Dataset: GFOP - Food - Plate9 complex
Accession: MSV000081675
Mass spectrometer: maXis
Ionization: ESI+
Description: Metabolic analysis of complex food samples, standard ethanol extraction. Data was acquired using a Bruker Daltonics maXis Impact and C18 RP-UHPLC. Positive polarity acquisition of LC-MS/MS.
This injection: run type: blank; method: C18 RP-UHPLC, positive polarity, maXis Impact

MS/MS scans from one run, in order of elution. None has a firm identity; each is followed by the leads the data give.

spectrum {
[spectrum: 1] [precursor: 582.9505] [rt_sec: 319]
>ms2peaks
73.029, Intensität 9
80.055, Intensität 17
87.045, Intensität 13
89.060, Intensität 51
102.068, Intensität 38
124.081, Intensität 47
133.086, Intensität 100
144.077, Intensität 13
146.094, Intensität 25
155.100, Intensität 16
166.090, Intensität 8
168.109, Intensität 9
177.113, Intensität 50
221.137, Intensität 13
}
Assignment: Small ions: 144.077 C5H10N3O2+, 133.086 C6H13O3+, 89.060 C4H9O2+, 87.045 C4H7O2+.

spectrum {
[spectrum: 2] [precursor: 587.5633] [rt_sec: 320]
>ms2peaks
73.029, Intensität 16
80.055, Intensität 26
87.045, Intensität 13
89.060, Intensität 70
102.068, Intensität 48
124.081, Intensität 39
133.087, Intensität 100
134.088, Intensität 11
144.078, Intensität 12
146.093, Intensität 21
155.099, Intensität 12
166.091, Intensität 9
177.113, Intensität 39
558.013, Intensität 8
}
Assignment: Small ions: 133.087 C6H13O3+, 89.060 C4H9O2+, 87.045 C4H7O2+.

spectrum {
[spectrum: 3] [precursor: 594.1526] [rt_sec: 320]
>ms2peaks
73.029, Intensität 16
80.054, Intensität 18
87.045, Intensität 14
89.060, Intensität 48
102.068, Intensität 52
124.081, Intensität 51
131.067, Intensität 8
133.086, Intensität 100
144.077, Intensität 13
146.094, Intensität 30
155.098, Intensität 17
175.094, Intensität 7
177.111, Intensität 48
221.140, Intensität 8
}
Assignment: Small ions: 144.077 C5H10N3O2+, 133.086 C6H13O3+, 89.060 C4H9O2+.

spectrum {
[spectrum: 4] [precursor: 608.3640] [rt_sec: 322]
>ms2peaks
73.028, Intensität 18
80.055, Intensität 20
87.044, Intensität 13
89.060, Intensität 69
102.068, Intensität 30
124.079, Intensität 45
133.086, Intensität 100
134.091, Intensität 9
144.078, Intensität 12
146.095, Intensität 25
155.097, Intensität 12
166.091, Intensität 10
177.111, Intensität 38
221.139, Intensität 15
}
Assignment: Small ions: 133.086 C6H13O3+, 89.060 C4H9O2+, 87.044 C4H7O2+, 73.028 C3H5O2+.

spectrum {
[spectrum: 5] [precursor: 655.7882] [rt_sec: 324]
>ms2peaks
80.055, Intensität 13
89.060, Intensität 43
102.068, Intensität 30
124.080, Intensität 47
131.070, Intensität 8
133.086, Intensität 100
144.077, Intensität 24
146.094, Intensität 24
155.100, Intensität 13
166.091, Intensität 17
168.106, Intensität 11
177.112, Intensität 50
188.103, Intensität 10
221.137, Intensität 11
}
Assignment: Small ions: 144.077 C5H10N3O2+, 89.060 C4H9O2+.

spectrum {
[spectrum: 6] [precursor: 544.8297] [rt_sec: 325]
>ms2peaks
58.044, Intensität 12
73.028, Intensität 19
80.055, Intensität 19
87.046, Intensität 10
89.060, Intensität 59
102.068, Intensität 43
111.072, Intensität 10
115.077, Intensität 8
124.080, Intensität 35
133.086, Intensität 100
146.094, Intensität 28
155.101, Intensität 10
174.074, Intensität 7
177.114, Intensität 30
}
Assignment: Small ions: 133.086 C6H13O3+, 89.060 C4H9O2+, 73.028 C3H5O2+.

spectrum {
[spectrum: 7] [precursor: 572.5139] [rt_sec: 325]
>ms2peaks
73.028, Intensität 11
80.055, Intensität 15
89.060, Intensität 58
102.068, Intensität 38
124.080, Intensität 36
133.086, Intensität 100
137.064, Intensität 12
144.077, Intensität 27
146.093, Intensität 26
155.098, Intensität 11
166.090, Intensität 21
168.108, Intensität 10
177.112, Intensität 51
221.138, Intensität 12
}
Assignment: Small ions: 144.077 C5H10N3O2+, 89.060 C4H9O2+, 73.028 C3H5O2+.

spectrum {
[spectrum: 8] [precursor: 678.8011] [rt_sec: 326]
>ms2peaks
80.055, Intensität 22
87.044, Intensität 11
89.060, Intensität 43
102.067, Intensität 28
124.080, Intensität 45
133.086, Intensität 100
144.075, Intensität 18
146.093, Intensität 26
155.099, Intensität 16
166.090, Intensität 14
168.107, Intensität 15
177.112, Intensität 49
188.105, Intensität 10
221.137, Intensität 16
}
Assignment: Small ions: 146.093 C5H12N3O2+, 89.060 C4H9O2+, 87.044 C4H7O2+.

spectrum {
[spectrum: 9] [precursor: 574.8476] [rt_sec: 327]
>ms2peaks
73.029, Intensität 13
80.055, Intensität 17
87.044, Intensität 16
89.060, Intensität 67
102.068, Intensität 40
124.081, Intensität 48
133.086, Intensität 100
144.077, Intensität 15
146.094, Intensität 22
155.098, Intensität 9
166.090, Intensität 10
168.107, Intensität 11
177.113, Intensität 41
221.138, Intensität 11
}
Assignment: Small ions: 144.077 C5H10N3O2+, 133.086 C6H13O3+, 89.060 C4H9O2+, 87.044 C4H7O2+.

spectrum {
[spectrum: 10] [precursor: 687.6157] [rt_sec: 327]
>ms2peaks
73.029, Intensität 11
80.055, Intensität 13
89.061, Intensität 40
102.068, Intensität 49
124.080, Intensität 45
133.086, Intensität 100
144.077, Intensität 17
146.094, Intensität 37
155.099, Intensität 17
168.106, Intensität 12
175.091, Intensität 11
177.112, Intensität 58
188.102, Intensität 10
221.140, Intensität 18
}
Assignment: Small ions: 144.077 C5H10N3O2+, 133.086 C6H13O3+, 73.029 C3H5O2+.

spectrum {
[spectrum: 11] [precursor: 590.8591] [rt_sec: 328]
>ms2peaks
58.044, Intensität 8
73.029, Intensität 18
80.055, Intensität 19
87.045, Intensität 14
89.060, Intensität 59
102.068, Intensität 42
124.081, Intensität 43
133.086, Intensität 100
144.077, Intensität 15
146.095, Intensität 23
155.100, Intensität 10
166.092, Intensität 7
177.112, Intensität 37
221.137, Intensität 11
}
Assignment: Small ions: 133.086 C6H13O3+, 89.060 C4H9O2+.

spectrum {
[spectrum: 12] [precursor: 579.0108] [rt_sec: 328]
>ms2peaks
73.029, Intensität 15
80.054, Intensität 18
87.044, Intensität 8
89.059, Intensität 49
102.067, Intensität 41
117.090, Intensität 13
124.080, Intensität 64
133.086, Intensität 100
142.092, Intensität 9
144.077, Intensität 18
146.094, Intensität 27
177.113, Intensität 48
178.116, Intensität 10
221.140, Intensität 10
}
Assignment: Small ions: 133.086 C6H13O3+, 89.059 C4H9O2+, 87.044 C4H7O2+, 73.029 C3H5O2+.

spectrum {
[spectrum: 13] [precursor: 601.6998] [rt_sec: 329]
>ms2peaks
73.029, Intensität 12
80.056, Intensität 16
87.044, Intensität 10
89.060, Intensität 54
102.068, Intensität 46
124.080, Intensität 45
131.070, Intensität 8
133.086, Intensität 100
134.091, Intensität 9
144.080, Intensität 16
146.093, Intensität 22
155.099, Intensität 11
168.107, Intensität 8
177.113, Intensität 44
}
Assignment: Small ions: 89.060 C4H9O2+, 87.044 C4H7O2+, 73.029 C3H5O2+.

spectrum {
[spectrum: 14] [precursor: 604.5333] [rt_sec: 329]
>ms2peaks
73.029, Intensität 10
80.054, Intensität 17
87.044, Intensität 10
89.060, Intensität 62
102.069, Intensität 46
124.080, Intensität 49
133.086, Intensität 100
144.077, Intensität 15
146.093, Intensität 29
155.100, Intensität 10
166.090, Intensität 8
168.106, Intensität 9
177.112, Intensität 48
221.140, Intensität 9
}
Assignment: Small ions: 144.077 C5H10N3O2+, 133.086 C6H13O3+, 89.060 C4H9O2+, 87.044 C4H7O2+.

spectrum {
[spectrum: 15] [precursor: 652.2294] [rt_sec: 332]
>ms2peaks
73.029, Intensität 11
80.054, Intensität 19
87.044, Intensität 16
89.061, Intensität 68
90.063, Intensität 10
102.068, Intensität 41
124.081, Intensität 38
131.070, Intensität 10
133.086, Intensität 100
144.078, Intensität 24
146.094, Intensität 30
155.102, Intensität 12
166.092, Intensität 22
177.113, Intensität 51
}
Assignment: Small ions: 133.086 C6H13O3+, 87.044 C4H7O2+, 73.029 C3H5O2+.

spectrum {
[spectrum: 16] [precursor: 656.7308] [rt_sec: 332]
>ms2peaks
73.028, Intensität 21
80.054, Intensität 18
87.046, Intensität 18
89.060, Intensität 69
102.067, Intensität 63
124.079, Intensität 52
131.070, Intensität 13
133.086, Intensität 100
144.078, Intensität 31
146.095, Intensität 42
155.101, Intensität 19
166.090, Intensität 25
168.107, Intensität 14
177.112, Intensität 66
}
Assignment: Small ions: 133.086 C6H13O3+, 89.060 C4H9O2+, 73.028 C3H5O2+.
